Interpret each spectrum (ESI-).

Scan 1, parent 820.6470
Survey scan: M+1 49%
pic 255.234 / 999 C16H31O2-
pic 283.266 / 45 C18H35O2-
pic 311.298 / 31
pic 504.384 / 23
pic 522.396 / 57 C27H57NO6P-
pic 760.626 / 406 C43H87NO7P-
Result: Tentatively the lipid PC O-36:0 (C44H90NO7P, [M+HCOO]-). (p = 0.62). Retention time: 13.4 min. Collision energy 25.

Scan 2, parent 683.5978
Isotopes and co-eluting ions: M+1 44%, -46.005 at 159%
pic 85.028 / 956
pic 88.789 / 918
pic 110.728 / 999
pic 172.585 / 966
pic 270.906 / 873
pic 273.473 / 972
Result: Best ion formula, uncertain: C40H79N2O6-. This ion alone may not settle the call. Retention time: 13.4 min. Collision energy 25.

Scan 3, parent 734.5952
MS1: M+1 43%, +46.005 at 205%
pic 89.024 / 345
pic 112.985 / 999 C2F3O2-
pic 138.011 / 66
pic 178.057 / 58
pic 241.187 / 62
pic 320.138 / 70
pic 420.183 / 79
pic 627.979 / 72
pic 653.739 / 69
Result: Likely the lipid Cer 40:1;O2 (C40H79NO3, [M+CF3COO]-). This ion alone may not settle the call. (p = 0.88). Retention time: 13.4 min. Collision energy 25.

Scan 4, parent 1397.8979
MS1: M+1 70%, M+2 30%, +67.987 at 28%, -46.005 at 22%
pic 101.024 / 462 C4H5O3-
pic 113.024 / 999 C5H5O3-
pic 161.046 / 951 C6H9O5-
pic 167.899 / 552
pic 170.914 / 471
pic 250.034 / 543 C8H10O9-•
pic 285.279 / 538
pic 423.282 / 628 C30H35N2-
pic 1346.601 / 565
Result: Best ion formula, uncertain: C70H129N2O25-. This scan alone may not settle the call. (p = 0.79). Retention time: 13.5 min. Collision energy 25.

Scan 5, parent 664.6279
pic 255.234 / 88 C16H31O2-
pic 267.234 / 430 C17H31O2-
pic 364.361 / 194 C24H46NO-
pic 365.344 / 259 C24H45O2-
pic 390.376 / 54 C26H48NO-
pic 392.389 / 46
pic 406.370 / 118 C26H48NO2-
pic 408.386 / 592 C26H50NO2-
pic 420.386 / 446 C27H50NO2-
pic 618.585 / 163 C40H76NO3-
pic 628.604 / 92 C42H78NO2-
pic 634.618 / 75 C41H80NO3-
pic 646.613 / 27
pic 664.627 / 999 C42H82NO4- precursor
Result: Tentatively the lipid Cer 42:1;O3 (C42H83NO4, [M-H]-). (p = 0.58) The spectrum may be mixed. Retention time: 13.5 min. Collision energy 25.

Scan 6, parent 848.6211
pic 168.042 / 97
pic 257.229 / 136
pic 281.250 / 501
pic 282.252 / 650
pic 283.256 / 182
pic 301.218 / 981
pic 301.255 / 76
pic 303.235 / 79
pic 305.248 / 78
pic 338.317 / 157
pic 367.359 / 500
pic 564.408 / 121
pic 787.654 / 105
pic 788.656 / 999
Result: The ion is C49H87NO8P-. The spectrum may be mixed. Retention time: 13.5 min. Collision energy 25.

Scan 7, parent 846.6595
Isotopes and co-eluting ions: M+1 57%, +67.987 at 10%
pic 78.958 / 33
pic 168.043 / 103 C4H11NO4P-
pic 253.218 / 69 C16H29O2-
pic 255.233 / 25
pic 281.250 / 966 C18H33O2-
pic 309.281 / 76 C20H37O2-
pic 337.313 / 200 C22H41O2-
pic 522.394 / 62 C27H57NO6P-
pic 785.655 / 22
pic 786.652 / 999
Result: Tentatively the lipid PC O-38:1 (C46H92NO7P, [M+HCOO]-). (p = 0.58). Retention time: 13.5 min. Collision energy 25.

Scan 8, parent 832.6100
pic 89.024 / 269
pic 101.024 / 236
pic 113.024 / 95
pic 119.035 / 177 C4H7O4-
pic 168.042 / 166
pic 281.250 / 999 C18H33O2-
pic 282.252 / 93
pic 283.265 / 207 C18H35O2-
pic 327.235 / 403
pic 357.283 / 468
pic 623.621 / 156
pic 624.621 / 439
pic 772.640 / 604
pic 786.681 / 364
Result: Best ion formula, uncertain: C45H87NO10P-. Likely class: Glycerophospholipids. (p = 0.84) The spectrum may be mixed. Retention time: 13.5 min. Collision energy 25.

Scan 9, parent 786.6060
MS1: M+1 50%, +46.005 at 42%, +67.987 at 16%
pic 78.958 / 51
pic 168.043 / 125 C4H11NO4P-
pic 253.218 / 203 C16H29O2-
pic 255.234 / 29
pic 267.234 / 204 C17H31O2-
pic 281.250 / 999 C18H33O2-
pic 295.266 / 31
pic 301.944 / 30
pic 309.281 / 106 C20H37O2-
pic 323.296 / 24
pic 325.313 / 85 C21H41O2-
pic 337.312 / 186 C22H41O2-
pic 339.328 / 51 C22H43O2-
pic 522.392 / 31
Result: Tentatively the lipid PE 39:1 (C44H86NO8P, [M-H]-). (p = 0.62). Retention time: 13.6 min. Collision energy 25.

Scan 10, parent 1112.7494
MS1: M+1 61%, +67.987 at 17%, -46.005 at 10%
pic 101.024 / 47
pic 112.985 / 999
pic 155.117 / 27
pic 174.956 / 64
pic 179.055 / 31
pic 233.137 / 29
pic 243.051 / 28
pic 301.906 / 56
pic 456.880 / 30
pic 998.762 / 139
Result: The ion is C58H105F3NO15-. This ion alone may not settle the call. Retention time: 13.6 min. Collision energy 25.

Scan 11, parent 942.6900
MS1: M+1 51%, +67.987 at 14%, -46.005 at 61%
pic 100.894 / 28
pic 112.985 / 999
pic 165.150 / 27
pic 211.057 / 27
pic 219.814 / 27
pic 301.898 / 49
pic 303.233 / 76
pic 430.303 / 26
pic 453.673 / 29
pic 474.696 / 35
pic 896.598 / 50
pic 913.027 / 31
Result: Best ion formula, uncertain: C50H95F3NO11-. This ion alone may not settle the call. Retention time: 13.7 min. Collision energy 25.

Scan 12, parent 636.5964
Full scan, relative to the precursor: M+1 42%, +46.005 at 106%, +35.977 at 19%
pic 237.222 / 28 C16H29O-
pic 266.249 / 50 C17H32NO-
pic 268.264 / 23 C17H34NO-
pic 309.317 / 83 C21H41O-
pic 337.311 / 23 C22H41O2-
pic 355.323 / 38 C22H43O3-
pic 379.379 / 26
pic 380.356 / 66 C24H46NO2-
pic 380.931 / 24
pic 396.349 / 40 C24H46NO3-
pic 561.289 / 20
pic 588.578 / 61
pic 618.582 / 40
pic 636.598 / 999 C40H78NO4- precursor
Result: Tentatively the lipid Cer 40:1;O3 (C40H79NO4, [M-H]-). (p = 0.60). Retention time: 13.7 min. Collision energy 25.

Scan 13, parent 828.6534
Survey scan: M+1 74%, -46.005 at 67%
pic 168.043 / 58 C4H11NO4P-
pic 217.824 / 32
pic 224.070 / 44 C7H15NO5P-
pic 253.219 / 251 C16H29O2-
pic 255.234 / 238 C16H31O2-
pic 281.250 / 999 C18H33O2-
pic 283.265 / 83 C18H35O2-
pic 337.314 / 199
pic 339.329 / 271
pic 365.345 / 288 C24H45O2-
pic 367.360 / 75 C24H47O2-
pic 564.410 / 42
pic 817.596 / 31
pic 828.662 / 309
Result: Best ion formula, uncertain: C47H91NO8P-. Likely class: Glycerophospholipids. (p = 0.73). Retention time: 13.8 min. Collision energy 25.

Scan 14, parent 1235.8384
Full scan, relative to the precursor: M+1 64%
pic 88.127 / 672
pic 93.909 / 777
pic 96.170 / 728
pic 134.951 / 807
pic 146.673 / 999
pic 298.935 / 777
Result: Best ion formula, uncertain: C64H119N2O20-. This scan alone may not settle the call. Much of the strong signal is not assigned to this ion. Retention time: 13.8 min. Collision energy 25.

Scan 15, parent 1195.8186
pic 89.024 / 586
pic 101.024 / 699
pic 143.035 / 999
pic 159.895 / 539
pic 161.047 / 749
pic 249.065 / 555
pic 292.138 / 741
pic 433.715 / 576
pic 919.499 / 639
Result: Ion C62H116NO20-, likely [M+HCOO]- of C61H115NO18; structure open. Likely class: Sphingolipids. The selected precursor is its M+1 isotope peak. (p = 0.80). Retention time: 13.9 min. Collision energy 25.

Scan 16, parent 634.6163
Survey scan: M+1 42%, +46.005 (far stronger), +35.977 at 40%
pic 76.104 / 39
pic 225.222 / 49 C15H29O-
pic 267.233 / 62 C17H31O2-
pic 333.319 / 54
pic 351.328 / 45 C23H43O2-
pic 364.364 / 39
pic 376.360 / 211 C25H46NO-
pic 378.377 / 51 C25H48NO-
pic 390.377 / 132 C26H48NO-
pic 392.354 / 58 C25H46NO2-
pic 481.004 / 40
pic 586.594 / 85 C40H76NO-
pic 602.590 / 107 C40H76NO2-
pic 634.617 / 999 C41H80NO3- precursor
Result: Best ion formula, uncertain: C41H80NO3-. (p = 0.86). Retention time: 14.0 min. Collision energy 25.

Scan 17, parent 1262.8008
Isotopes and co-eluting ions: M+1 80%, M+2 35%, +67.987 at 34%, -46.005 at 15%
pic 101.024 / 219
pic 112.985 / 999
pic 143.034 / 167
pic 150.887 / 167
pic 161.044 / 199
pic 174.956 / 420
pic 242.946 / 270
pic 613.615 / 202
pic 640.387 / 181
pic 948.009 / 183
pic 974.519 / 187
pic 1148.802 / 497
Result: Best ion formula, uncertain: C63H117NNaO22-. This ion alone may not settle the call. Retention time: 14.0 min. Collision energy 25.

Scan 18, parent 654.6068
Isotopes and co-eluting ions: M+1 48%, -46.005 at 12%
pic 77.166 / 56
pic 83.162 / 46
pic 85.762 / 56
pic 92.902 / 54
pic 97.423 / 51
pic 126.853 / 49
pic 242.714 / 65
pic 608.602 / 999 C39H78NO3-
Result: The ion is C40H80NO5-. Likely class: Sphingolipids. (p = 0.99). Retention time: 14.0 min. Collision energy 25.

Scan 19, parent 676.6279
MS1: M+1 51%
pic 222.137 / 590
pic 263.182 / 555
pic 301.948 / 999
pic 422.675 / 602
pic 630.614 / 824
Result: Best ion formula, uncertain: C43H82NO4-. This scan alone may not settle the call. Retention time: 14.0 min. Collision energy 25.

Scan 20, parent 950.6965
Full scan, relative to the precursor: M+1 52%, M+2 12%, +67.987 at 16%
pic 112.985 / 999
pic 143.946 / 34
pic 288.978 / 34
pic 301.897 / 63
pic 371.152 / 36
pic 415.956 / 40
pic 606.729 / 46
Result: Best ion formula, uncertain: C52H95F3NO10-. This ion alone may not settle the call. Retention time: 14.1 min. Collision energy 25.

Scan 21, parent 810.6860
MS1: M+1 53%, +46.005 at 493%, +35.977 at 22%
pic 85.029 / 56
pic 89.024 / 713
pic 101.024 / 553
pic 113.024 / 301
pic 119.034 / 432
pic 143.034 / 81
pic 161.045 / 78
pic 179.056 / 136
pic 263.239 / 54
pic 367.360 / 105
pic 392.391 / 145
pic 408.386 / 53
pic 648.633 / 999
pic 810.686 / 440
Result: Lipid HexCer 42:1;O2 (C48H93NO8, [M-H]-); chains and positions are not fixed. Retention time: 14.1 min. Collision energy 25.

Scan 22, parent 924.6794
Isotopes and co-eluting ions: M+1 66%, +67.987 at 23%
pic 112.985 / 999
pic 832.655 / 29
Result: The ion is C50H93F3NO10-. This ion alone may not settle the call. Retention time: 14.1 min. Collision energy 25.

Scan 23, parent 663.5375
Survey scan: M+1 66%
pic 255.234 / 999 C16H31O2-
pic 407.297 / 295 C28H39O2-
Result: The ion is C44H71O4-. (p = 0.97). Retention time: 14.2 min. Collision energy 25.

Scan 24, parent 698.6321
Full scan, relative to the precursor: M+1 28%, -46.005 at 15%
pic 269.195 / 70
pic 301.904 / 150
pic 366.376 / 197 C24H48NO-
pic 385.680 / 68
pic 408.383 / 290
pic 436.901 / 62
pic 616.607 / 67 C41H78NO2-
pic 652.627 / 999 C41H82NO4-
pic 692.270 / 62
Result: The ion is C42H84NO6-. This scan alone may not settle the call. (p = 0.97). Retention time: 14.2 min. Collision energy 25.

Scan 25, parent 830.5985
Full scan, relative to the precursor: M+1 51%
pic 97.965 / 49
pic 112.985 / 69
pic 279.238 / 51
pic 281.250 / 999 C18H33O2-
pic 301.916 / 58
pic 494.427 / 46
pic 762.581 / 63
pic 770.565 / 223
Result: Ion C45H85NO10P-, likely [M+HCOO]- of C44H84NO8P; structure open. Likely class: Glycerophospholipids. (p = 0.96). Retention time: 14.3 min. Collision energy 25.

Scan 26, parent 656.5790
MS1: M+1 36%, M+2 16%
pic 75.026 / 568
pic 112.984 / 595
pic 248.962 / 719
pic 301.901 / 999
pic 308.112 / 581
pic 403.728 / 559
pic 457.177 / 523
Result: Reads as inorganic or metal-containing ion. (p = 0.65). Retention time: 14.3 min. Collision energy 25.

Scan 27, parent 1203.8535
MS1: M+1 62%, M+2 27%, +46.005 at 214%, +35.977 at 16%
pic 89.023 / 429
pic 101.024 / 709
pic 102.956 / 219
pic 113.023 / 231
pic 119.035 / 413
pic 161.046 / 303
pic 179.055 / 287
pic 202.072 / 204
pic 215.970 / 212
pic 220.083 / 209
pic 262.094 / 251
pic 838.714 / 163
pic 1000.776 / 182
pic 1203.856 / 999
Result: Best ion formula, uncertain: C64H119N2O18-. This ion alone may not settle the call. Retention time: 14.3 min. Collision energy 25.

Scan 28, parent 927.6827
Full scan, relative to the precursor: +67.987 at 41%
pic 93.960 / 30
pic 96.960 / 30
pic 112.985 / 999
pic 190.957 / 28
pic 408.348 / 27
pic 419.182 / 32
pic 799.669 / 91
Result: The ion is C49H97N2NaO10P-. This ion alone may not settle the call. Retention time: 14.3 min. Collision energy 25.

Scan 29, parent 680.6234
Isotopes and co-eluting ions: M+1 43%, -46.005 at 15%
pic 102.772 / 148
pic 634.615 / 999 C41H80NO3-
Result: Best ion formula, uncertain: C42H82NO5-. This scan alone may not settle the call. (p = 0.90). Retention time: 14.4 min. Collision energy 25.

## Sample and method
Species: Homo sapiens
MS platform: ABI Sciex 6600 TripleTOF
Sample metadata: genotype: wild type; material: Cultured cells; strain: PLC/PRF/5 (PLC) hepatocellular carcinoma cell line; chromatography: HILIC; ACQUITY UPLC BEH Amide (100 x 2.1mm,1.7um)
Title: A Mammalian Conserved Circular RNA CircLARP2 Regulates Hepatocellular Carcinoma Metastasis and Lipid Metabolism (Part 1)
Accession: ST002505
